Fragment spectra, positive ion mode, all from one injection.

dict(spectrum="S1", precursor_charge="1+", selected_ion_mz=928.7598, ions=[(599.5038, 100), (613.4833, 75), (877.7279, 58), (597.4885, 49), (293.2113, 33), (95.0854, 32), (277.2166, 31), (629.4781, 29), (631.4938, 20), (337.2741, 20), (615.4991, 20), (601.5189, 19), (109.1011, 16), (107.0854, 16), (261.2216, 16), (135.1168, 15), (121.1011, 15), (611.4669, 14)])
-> C57H102NO8+; most likely C57H98O8 as [M+NH4]+. No structure assigned. (p = 0.86). It comes off at 9.7 min. Collision energy 35.
Annotated peaks: 95.0854 C7H11+ | 107.0854 C8H11+ | 109.1011 C8H13+ | 121.1011 C9H13+ | 135.1168 C10H15+ | 261.2216 C18H29O+ | 277.2166 C18H29O2+ | 293.2113 C18H29O3+ | 337.2741 C21H37O3+ | 597.4885 C39H65O4+ | 599.5038 C39H67O4+ | 601.5189 C39H69O4+ | 611.4669 C39H63O5+ | 613.4833 C39H65O5+ | 615.4991 C39H67O5+ | 629.4781 C39H65O6+ | 631.4938 C39H67O6+

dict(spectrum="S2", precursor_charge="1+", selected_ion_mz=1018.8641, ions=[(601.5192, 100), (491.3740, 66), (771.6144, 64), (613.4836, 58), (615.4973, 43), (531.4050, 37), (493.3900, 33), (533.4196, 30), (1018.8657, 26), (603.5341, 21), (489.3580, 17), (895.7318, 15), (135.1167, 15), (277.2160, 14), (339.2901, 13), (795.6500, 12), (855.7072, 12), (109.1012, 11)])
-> By mass alone: 135.1167 C10H15+, 109.1012 C8H13+. It comes off at 9.7 min. Collision energy 35.

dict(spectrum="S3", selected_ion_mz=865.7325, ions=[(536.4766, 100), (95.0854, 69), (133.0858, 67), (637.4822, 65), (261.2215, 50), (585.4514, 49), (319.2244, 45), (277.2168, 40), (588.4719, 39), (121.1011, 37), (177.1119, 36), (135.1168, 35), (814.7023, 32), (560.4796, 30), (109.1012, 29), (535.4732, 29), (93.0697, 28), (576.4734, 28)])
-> By mass alone: 135.1168 C10H15+, 133.0858 C6H13O3+, 121.1011 C9H13+, 109.1012 C8H13+, 95.0854 C7H11+, 93.0697 C7H9+. Commonly read as 133.0858 (polyethylene glycol unit), though other structures fit. The spectrum may be mixed. It comes off at 9.7 min. Collision energy 35.

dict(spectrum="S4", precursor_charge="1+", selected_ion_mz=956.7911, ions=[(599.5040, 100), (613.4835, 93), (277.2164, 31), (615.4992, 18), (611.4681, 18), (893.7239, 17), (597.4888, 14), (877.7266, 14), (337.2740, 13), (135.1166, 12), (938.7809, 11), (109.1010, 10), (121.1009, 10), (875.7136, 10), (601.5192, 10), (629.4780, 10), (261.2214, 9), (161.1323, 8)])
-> C59H106NO8+; most likely C59H102O8 as [M+NH4]+. No structure assigned. (p = 0.91). It comes off at 9.7 min. Collision energy 35.
Annotated peaks: 109.1010 C8H13+ | 121.1009 C9H13+ | 135.1166 C10H15+ | 161.1323 C12H17+ | 261.2214 C18H29O+ | 277.2164 C18H29O2+ | 337.2740 C21H37O3+ | 597.4888 C39H65O4+ | 599.5040 C39H67O4+ | 601.5192 C39H69O4+ | 611.4681 C39H63O5+ | 613.4835 C39H65O5+ | 615.4992 C39H67O5+ | 629.4780 C39H65O6+ | 875.7136 C57H95O6+ loss of C2H11NO2 | 877.7266 C57H97O6+ loss of C2H9NO2 | 893.7239 C57H97O7+ loss of C2H9NO | 938.7809 C59H104NO7+ loss of H2O

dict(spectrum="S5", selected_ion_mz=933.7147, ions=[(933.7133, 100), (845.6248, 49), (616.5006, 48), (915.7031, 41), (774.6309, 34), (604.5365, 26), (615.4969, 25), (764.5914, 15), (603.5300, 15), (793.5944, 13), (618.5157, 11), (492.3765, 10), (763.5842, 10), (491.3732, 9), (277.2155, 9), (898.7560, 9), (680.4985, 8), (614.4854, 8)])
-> Tentative composition C57H98NaO8+. The spectrum may be mixed. It comes off at 9.7 min. Collision energy 35.
Annotated peaks: 277.2155 C18H29O2+ | 491.3732 C30H51O5+ | 603.5300 C37H72NaO4+ | 614.4854 C37H67NaO5+• | 845.6248 C52H86NaO7+ loss of C5H12O | 915.7031 C57H96NaO7+ loss of H2O | 933.7133 C57H98NaO8+ precursor

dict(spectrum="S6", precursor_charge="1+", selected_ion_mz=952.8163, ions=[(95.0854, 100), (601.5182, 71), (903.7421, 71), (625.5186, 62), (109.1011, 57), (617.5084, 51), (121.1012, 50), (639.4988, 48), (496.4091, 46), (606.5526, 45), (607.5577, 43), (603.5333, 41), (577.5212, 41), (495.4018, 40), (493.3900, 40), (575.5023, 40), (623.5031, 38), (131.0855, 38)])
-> By mass alone: 131.0855 C10H11+, 121.1012 C9H13+, 109.1011 C8H13+, 95.0854 C7H11+. It comes off at 9.7 min. Collision energy 35.

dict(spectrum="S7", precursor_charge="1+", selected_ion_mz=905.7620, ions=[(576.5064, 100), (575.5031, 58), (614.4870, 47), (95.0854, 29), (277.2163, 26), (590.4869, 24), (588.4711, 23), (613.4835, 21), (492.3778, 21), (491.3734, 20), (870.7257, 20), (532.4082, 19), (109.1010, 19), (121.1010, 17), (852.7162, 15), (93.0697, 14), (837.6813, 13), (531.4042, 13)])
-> Tentative composition C55H102NO8+. The selected precursor is its M+1 isotope peak. It comes off at 9.7 min. Collision energy 35.

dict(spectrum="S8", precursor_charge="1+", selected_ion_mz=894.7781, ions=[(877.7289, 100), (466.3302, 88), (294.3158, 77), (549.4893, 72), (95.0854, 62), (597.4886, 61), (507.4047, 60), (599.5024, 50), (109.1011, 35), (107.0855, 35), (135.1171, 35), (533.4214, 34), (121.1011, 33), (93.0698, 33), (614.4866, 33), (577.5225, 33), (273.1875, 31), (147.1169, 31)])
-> Tentative composition C54H104NO8+. This scan alone may not settle the call. (p = 0.74). It comes off at 9.7 min. Collision energy 35.
Annotated peaks: 93.0698 C7H9+ | 95.0854 C7H11+ | 107.0855 C8H11+ | 109.1011 C8H13+ | 121.1011 C9H13+ | 135.1171 C10H15+ | 147.1169 C11H15+ | 294.3158 C20H40N+ | 466.3302 C30H44NO3+ | 507.4047 C31H55O5+ | 549.4893 C35H65O4+

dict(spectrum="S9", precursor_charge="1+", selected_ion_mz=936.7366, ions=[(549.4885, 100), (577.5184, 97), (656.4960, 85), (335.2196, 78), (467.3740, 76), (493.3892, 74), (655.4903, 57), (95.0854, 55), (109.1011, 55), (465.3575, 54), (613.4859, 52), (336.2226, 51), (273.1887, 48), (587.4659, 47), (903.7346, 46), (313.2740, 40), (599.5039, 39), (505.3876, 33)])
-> Tentative composition C57H100NaO8+. It comes off at 9.7 min. Collision energy 35.

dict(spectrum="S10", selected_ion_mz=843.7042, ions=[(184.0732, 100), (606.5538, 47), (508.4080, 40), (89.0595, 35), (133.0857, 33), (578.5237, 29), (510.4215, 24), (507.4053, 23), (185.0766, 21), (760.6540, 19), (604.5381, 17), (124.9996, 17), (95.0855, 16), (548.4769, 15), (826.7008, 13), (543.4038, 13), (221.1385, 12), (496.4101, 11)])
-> By mass alone: 133.0857 C6H13O3+, 95.0855 C7H11+, 89.0595 C4H9O2+. Commonly read as 133.0857 (polyethylene glycol unit), 89.0595 (polyethylene glycol unit), though other structures fit. It comes off at 9.7 min. Collision energy 35.

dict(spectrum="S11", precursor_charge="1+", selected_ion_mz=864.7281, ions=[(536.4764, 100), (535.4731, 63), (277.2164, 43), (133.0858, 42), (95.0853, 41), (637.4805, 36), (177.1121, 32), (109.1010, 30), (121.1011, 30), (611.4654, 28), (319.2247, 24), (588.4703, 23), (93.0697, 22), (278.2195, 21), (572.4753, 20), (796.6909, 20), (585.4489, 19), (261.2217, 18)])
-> By mass alone: 133.0858 C6H13O3+, 121.1011 C9H13+, 109.1010 C8H13+, 95.0853 C7H11+, 93.0697 C7H9+. Commonly read as 133.0858 (polyethylene glycol unit), though other structures fit. It comes off at 9.7 min. Collision energy 35.

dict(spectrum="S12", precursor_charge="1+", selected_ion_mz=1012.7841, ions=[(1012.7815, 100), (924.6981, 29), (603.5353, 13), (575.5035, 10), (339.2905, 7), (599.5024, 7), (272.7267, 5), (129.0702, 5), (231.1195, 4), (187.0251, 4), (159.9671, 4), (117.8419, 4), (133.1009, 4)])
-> By mass alone: 133.1009 C10H13+, 129.0702 C10H9+. The spectrum may be mixed. It comes off at 9.7 min. Collision energy 35.

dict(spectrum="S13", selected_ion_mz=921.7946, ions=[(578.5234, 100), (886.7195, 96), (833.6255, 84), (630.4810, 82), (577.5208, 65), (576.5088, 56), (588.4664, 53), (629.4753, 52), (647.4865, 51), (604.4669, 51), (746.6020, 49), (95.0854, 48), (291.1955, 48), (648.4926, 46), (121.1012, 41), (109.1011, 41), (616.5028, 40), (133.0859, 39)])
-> By mass alone: 133.0859 C6H13O3+, 121.1012 C9H13+, 109.1011 C8H13+, 95.0854 C7H11+. Commonly read as 133.0859 (polyethylene glycol unit), though other structures fit. It comes off at 9.7 min. Collision energy 35.

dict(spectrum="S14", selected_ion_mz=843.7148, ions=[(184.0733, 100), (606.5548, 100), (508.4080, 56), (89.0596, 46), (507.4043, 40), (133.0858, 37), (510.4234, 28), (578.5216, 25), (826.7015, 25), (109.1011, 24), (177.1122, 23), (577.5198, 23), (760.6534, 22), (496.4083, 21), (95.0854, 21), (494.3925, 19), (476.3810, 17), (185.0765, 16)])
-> Tentative composition C49H98N2O6P+. The selected precursor is its M+2 isotope peak. The spectrum may be mixed. It comes off at 9.7 min. Collision energy 35.

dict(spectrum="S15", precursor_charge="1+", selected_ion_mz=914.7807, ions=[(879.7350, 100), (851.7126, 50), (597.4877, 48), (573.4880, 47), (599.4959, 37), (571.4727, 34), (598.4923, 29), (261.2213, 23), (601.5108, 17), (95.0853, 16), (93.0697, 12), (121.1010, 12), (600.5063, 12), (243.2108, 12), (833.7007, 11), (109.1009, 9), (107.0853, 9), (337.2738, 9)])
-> Composition C57H104NO7+; not identified further. Class: Glycerolipids. (p = 0.93). It comes off at 9.7 min. Collision energy 35.
Annotated peaks: 93.0697 C7H9+ | 95.0853 C7H11+ | 107.0853 C8H11+ | 109.1009 C8H13+ | 121.1010 C9H13+ | 243.2108 C18H27+ | 261.2213 C18H29O+ | 337.2738 C21H37O3+ | 571.4727 C37H63O4+ | 573.4880 C37H65O4+ | 597.4877 C39H65O4+ | 833.7007 C55H93O5+ loss of C2H11NO2 | 851.7126 C55H95O6+ loss of C2H9NO

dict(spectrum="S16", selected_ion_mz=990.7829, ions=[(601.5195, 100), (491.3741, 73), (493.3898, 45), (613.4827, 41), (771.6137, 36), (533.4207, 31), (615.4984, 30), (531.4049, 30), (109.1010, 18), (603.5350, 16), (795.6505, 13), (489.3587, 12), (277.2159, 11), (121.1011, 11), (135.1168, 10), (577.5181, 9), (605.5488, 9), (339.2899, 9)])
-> By mass alone: 135.1168 C10H15+, 121.1011 C9H13+, 109.1010 C8H13+. It comes off at 9.7 min. Collision energy 35.

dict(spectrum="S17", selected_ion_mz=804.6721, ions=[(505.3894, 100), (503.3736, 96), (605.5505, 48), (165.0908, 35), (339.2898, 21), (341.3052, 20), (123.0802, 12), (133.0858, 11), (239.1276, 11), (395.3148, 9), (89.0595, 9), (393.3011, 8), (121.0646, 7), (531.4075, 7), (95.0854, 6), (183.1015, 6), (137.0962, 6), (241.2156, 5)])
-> Tentative composition C49H90NO7+. It comes off at 9.8 min. Collision energy 35.
Annotated peaks: 95.0854 C7H11+ | 121.0646 C8H9O+ | 123.0802 C8H11O+ | 137.0962 C9H13O+ | 165.0908 C10H13O2+ | 183.1015 C10H15O3+ | 239.1276 C13H19O4+ | 241.2156 C15H29O2+ | 339.2898 C21H39O3+ | 341.3052 C21H41O3+ | 393.3011 C24H41O4+ | 395.3148 C24H43O4+ | 503.3736 C31H51O5+ | 505.3894 C31H53O5+ | 605.5505 C39H73O4+ loss of C10H17NO3

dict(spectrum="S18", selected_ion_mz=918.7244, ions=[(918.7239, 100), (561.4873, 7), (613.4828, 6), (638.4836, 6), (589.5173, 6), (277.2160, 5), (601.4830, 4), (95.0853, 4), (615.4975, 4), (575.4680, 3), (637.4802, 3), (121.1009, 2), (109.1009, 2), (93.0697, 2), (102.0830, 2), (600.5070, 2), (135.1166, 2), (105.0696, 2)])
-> By mass alone: 135.1166 C10H15+, 121.1009 C9H13+, 109.1009 C8H13+, 105.0696 C8H9+, 95.0853 C7H11+, 93.0697 C7H9+. The spectrum may be mixed. It comes off at 9.8 min. Collision energy 35.

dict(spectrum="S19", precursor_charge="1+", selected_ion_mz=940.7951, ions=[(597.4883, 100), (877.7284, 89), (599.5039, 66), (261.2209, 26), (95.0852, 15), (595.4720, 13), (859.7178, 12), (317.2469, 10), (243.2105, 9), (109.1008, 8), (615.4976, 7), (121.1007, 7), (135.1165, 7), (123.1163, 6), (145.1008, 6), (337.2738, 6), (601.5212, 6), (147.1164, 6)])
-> Tentative composition C59H106NO7+. It comes off at 9.8 min. Collision energy 35.
Annotated peaks: 95.0852 C7H11+ | 109.1008 C8H13+ | 121.1007 C9H13+ | 123.1163 C9H15+ | 135.1165 C10H15+ | 145.1008 C11H13+ | 147.1164 C11H15+ | 243.2105 C18H27+ | 261.2209 C18H29O+ | 317.2469 C21H33O2+ | 337.2738 C21H37O3+ | 595.4720 C39H63O4+ | 597.4883 C39H65O4+ | 599.5039 C39H67O4+ | 615.4976 C39H67O5+ | 859.7178 C57H95O5+ loss of C2H11NO2 | 877.7284 C57H97O6+ loss of C2H9NO

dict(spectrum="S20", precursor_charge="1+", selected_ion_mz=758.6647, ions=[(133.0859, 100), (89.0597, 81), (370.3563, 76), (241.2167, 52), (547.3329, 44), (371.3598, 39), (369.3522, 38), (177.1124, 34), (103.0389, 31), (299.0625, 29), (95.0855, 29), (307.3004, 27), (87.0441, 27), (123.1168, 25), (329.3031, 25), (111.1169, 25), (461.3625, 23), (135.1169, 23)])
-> By mass alone: 135.1169 C10H15+, 133.0859 C6H13O3+, 123.1168 C9H15+, 111.1169 C8H15+, 103.0389 C4H7O3+, 95.0855 C7H11+, 89.0597 C4H9O2+, 87.0441 C4H7O2+. Commonly read as 133.0859 (polyethylene glycol unit), 89.0597 (polyethylene glycol unit), though other structures fit. It comes off at 9.8 min. Collision energy 35.

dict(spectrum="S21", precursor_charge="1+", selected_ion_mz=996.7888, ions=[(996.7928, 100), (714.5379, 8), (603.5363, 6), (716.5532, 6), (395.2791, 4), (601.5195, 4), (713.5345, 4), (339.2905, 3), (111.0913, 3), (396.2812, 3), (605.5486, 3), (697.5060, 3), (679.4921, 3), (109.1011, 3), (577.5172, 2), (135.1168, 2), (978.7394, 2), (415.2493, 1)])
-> By mass alone: 135.1168 C10H15+, 111.0913 C6H11N2+, 109.1011 C8H13+. It comes off at 9.8 min. Collision energy 35.

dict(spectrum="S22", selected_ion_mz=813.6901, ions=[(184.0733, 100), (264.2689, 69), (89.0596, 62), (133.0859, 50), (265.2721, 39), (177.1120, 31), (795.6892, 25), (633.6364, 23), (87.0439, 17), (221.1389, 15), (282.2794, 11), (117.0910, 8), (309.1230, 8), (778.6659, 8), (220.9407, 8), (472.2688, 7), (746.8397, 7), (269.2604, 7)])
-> By mass alone: 133.0859 C6H13O3+, 117.0910 C6H13O2+, 89.0596 C4H9O2+, 87.0439 C4H7O2+. Commonly read as 133.0859 (polyethylene glycol unit), 89.0596 (polyethylene glycol unit), though other structures fit. The spectrum may be mixed. It comes off at 9.8 min. Collision energy 35.

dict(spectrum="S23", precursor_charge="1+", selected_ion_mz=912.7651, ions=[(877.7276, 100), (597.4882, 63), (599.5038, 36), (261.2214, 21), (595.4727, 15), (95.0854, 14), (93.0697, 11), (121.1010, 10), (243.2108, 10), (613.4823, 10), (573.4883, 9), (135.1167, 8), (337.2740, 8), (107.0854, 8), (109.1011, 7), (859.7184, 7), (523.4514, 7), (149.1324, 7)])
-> Tentative composition C57H102NO7+. It comes off at 9.8 min. Collision energy 35.
Annotated peaks: 93.0697 C7H9+ | 95.0854 C7H11+ | 107.0854 C8H11+ | 109.1011 C8H13+ | 121.1010 C9H13+ | 135.1167 C10H15+ | 149.1324 C11H17+ | 243.2108 C18H27+ | 261.2214 C18H29O+ | 337.2740 C21H37O3+ | 523.4514 C36H59O2+ | 573.4883 C37H65O4+ | 595.4727 C39H63O4+ | 597.4882 C39H65O4+ | 599.5038 C39H67O4+ | 613.4823 C39H65O5+ | 859.7184 C57H95O5+ loss of 2 H2O + NH3 | 877.7276 C57H97O6+ loss of H2O + NH3

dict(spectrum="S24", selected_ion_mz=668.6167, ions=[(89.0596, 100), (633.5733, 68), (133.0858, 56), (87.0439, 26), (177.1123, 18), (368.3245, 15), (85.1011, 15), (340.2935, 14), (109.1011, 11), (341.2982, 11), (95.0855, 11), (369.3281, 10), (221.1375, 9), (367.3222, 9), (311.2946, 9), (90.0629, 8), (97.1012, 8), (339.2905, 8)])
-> C41H82NO5+; most likely C41H78O5 as [M+NH4]+. No structure assigned. (p = 0.79) The spectrum may be mixed. It comes off at 9.8 min. Collision energy 35.
Annotated peaks: 85.1011 C6H13+ | 87.0439 C4H7O2+ | 95.0855 C7H11+ | 97.1012 C7H13+ | 109.1011 C8H13+ | 311.2946 C20H39O2+ | 339.2905 C21H39O3+

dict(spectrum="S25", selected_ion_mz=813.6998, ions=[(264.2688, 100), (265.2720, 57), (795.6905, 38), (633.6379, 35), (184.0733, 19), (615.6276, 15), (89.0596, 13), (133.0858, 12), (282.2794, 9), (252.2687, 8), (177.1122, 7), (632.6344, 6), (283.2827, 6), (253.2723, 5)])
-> [M+H]+ of HexCer 42:1;O2, C48H93NO8. The selected precursor is its M+1 isotope peak. (p = 0.93) The spectrum may be mixed. It comes off at 9.8 min. Collision energy 35.

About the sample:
Species: Homo sapiens
Mass spectrometer: Obitrap ID-X Tribrid
Material: tibial bone
Method: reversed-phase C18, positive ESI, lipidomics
Decomposition stage: Fresh
Clinical group: deceased body donor
Time: 2-10 days (fresh, pre-placement)
Title: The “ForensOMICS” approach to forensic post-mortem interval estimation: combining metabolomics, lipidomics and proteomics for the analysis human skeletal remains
